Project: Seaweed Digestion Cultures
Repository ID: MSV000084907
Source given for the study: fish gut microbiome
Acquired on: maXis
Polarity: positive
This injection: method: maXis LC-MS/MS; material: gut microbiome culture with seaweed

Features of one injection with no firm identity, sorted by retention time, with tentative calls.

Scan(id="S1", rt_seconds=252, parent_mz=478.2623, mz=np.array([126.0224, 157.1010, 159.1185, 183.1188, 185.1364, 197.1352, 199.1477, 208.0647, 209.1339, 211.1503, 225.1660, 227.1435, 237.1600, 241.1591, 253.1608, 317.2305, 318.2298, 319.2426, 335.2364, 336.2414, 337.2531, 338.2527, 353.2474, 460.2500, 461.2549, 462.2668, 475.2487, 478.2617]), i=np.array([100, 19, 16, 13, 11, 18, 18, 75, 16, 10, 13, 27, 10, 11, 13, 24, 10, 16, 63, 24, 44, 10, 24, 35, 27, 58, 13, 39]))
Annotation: Tentative composition C26H40NO5S+. Estimated probability 0.58.
Peak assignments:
353.2474 C24H33O2+
338.2527 C20H36NOS+
337.2531 C24H33O+
335.2364 C24H31O+
319.2426 C24H31+
318.2298 C16H32NO5+
317.2305 C21H33S+
253.1608 C18H21O+
241.1591 C17H21O+
227.1435 C16H19O+
225.1660 C17H21+
211.1503 C16H19+
209.1339 C16H17+
208.0647 C7H14NO4S+
185.1364 C11H21S+
157.1010 C12H13+
126.0224 C2H8NO3S+

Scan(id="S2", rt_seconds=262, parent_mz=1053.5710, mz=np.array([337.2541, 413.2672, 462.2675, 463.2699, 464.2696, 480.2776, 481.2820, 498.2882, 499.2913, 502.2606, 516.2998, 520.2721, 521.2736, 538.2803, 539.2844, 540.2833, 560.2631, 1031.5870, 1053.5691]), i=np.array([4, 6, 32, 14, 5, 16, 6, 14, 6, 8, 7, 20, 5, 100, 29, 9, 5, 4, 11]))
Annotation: Ion formula C52H90N2NaO14S2+; adduct and structure open. Some main peaks are unassigned, so the spectrum may be mixed.

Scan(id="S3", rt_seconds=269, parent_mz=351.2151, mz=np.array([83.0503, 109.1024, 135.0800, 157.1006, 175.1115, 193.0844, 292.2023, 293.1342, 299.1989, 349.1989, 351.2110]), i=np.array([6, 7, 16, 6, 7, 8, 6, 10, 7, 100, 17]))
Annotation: Ranked ion formulas (unconfirmed): C18H32NaO5+ (score 0.08, explains 84%). Fragments with one fitting formula: 109.1024 C8H13+, 83.0503 C5H7O+.

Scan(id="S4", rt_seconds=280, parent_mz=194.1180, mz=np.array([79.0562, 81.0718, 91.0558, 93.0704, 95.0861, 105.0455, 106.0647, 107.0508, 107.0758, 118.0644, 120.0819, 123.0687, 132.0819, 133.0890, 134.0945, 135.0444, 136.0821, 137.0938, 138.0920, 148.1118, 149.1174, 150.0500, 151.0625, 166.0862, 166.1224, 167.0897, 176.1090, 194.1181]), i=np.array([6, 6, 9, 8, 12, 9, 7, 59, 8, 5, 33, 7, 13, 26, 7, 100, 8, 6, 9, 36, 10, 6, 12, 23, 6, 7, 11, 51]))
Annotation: Ion C11H16NO2+, likely [M+H]+ of C11H15NO2; structure open. Estimated probability 0.82.
Peak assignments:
194.1181 precursor
166.1224 C10H16NO+
166.0862 C9H12NO2+
151.0625 C8H9NO2+•
148.1118 C10H14N+
138.0920 C8H12NO+
135.0444 C8H7O2+
133.0890 C9H11N+•
132.0819 C9H10N+
120.0819 C8H10N+
106.0647 C7H8N+
95.0861 C7H11+
93.0704 C7H9+

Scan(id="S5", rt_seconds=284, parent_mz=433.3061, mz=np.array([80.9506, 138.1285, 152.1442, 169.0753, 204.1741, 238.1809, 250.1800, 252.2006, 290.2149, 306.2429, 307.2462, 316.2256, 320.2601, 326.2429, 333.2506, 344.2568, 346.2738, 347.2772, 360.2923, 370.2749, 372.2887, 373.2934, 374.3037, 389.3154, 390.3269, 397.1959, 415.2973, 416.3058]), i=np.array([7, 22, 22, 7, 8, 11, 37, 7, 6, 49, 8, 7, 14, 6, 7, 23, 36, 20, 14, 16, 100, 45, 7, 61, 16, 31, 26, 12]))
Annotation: Ion formula C25H41N2O4+; adduct and structure open.

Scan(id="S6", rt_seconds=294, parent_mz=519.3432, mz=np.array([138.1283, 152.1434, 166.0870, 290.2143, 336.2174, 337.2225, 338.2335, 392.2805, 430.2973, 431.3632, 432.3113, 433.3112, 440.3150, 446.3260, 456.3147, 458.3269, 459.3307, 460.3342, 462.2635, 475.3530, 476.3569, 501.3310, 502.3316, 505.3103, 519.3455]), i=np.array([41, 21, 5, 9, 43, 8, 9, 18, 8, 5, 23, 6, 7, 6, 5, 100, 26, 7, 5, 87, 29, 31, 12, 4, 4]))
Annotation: Ion C29H47N2O6+, likely [M+H]+ of C29H46N2O6; structure open. Estimated probability 0.79.
Peak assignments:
519.3455 precursor
475.3530 C28H47N2O4+
458.3269 C28H44NO4+
456.3147 C28H42NO4+
446.3260 C27H44NO4+
432.3113 C26H42NO4+
431.3632 C27H47N2O2+
430.2973 C26H40NO4+
392.2805 C23H38NO4+
338.2335 C19H32NO4+
336.2174 C19H30NO4+
290.2143 C18H28NO2+
166.0870 C9H12NO2+
152.1434 C10H18N+
138.1283 C9H16N+

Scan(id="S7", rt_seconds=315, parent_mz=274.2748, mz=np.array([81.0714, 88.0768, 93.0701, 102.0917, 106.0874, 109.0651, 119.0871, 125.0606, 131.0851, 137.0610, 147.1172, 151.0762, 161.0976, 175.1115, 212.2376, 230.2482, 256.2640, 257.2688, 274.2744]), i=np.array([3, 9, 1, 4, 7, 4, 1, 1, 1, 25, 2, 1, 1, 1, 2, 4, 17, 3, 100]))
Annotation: Ion formula C16H36NO2+; adduct and structure open. Estimated probability 1.00.
Peak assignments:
274.2744 precursor
256.2640 C16H34NO+
230.2482 C14H32NO+
212.2376 C14H30N+
93.0701 C7H9+

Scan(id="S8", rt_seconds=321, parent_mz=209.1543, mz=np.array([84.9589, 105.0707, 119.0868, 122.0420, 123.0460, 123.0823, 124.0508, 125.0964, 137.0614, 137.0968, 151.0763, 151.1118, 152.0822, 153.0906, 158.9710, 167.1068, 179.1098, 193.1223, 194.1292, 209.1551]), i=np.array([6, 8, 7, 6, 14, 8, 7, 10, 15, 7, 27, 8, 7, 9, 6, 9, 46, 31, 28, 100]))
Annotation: Tentative composition C13H21O2+. This spectrum alone may not be enough to confirm it.

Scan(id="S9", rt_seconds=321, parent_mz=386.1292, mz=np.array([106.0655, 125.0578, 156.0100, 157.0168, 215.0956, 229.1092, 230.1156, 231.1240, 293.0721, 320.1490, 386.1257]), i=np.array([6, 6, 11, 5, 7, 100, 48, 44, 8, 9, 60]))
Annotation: Ranked ion formulas (unconfirmed): C17H24NO7S+ (score 0.12, explains 94%). Fragments with one fitting formula: 106.0655 C7H8N+.

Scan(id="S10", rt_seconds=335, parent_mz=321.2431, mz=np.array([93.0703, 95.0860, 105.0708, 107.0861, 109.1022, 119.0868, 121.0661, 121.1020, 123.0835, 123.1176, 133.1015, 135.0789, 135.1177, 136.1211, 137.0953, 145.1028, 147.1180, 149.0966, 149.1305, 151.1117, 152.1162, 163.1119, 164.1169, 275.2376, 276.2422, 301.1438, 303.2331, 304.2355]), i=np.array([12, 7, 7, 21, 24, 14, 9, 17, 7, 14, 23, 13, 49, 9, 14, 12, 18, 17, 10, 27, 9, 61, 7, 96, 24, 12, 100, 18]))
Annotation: Tentatively 12,15-Epoxy-13,14-dimethyloctadeca-12,14,16-trienoic acid, CC=Cc1oc(CCCCCCCCCCC(=O)O)c(C)c1C or a related isomer (C20H32O3, [M+H]+). Estimated probability 0.55.
Peak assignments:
303.2331 C20H31O2+
275.2376 C19H31O+
163.1119 C11H15O+
151.1117 C10H15O+
149.0966 C10H13O+
147.1180 C11H15+
145.1028 C11H13+
135.1177 C10H15+
133.1015 C10H13+
123.1176 C9H15+
121.1020 C9H13+
121.0661 C8H9O+
119.0868 C9H11+
109.1022 C8H13+
107.0861 C8H11+
105.0708 C8H9+
95.0860 C7H11+
93.0703 C7H9+
Candidates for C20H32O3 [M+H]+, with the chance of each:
12,15-Epoxy-13,14-dimethyloctadeca-12,14,16-trienoic acid, CC=Cc1oc(CCCCCCCCCCC(=O)O)c(C)c1C (0.55)
6-Oxocativic acid, CC1=CC(=O)C2C(C)(C)CCCC2(C)C1CCC(C)CC(=O)O (0.06)
other (0.39)

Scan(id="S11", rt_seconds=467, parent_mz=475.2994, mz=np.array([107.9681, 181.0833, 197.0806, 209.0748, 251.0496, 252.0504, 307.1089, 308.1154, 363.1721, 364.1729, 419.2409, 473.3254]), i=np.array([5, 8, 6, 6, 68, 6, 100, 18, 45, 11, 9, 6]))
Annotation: Ion C28H44O4P+, likely [M+H]+ of C28H43O4P; structure open. Class: Organic phosphoric acids and derivatives. Estimated probability 0.89.
Peak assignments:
363.1721 C20H28O4P+
307.1089 C16H20O4P+
Candidates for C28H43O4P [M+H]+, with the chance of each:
bis(2,4-ditert-butylphenyl) hydrogen phosphate, CC(C)(C)c1ccc(OP(=O)(O)Oc2ccc(C(C)(C)C)cc2C(C)(C)C)c(C(C)(C)C)c1 (0.30)
bis(2,6-ditert-butylphenyl) hydrogen phosphate, CC(C)(C)c1cccc(C(C)(C)C)c1OP(=O)(O)Oc1c(C(C)(C)C)cccc1C(C)(C)C (0.07)
CC(C)(C)CC(C)(C)c1ccc(OP(=O)(O)Oc2ccc(C(C)(C)CC(C)(C)C)cc2)cc1 (0.04)
bis(3,5-ditert-butylphenyl) hydrogen phosphate, CC(C)(C)c1cc(OP(=O)(O)Oc2cc(C(C)(C)C)cc(C(C)(C)C)c2)cc(C(C)(C)C)c1 (0.03)
other (0.56)

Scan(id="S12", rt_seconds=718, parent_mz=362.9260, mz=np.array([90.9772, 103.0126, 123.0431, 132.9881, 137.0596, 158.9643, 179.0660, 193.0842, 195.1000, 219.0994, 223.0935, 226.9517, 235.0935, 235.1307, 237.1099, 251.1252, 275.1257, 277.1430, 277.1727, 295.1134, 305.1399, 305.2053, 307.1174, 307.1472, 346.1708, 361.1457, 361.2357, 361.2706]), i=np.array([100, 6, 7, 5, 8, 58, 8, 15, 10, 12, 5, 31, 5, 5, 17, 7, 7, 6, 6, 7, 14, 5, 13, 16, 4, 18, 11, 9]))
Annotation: Reads as inorganic or metal-containing ion. A better scan would help confirm this. Estimated probability 0.72.

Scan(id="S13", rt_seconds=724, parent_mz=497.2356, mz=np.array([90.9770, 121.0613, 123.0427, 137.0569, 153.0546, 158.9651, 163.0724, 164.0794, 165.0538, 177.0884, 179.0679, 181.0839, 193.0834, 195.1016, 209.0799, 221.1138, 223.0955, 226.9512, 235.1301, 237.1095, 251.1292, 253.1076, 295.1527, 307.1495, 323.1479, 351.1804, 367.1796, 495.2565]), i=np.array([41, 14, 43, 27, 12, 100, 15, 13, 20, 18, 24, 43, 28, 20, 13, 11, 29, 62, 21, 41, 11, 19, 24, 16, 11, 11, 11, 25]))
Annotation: Neutral losses: C6H10O4 to 351.1804.
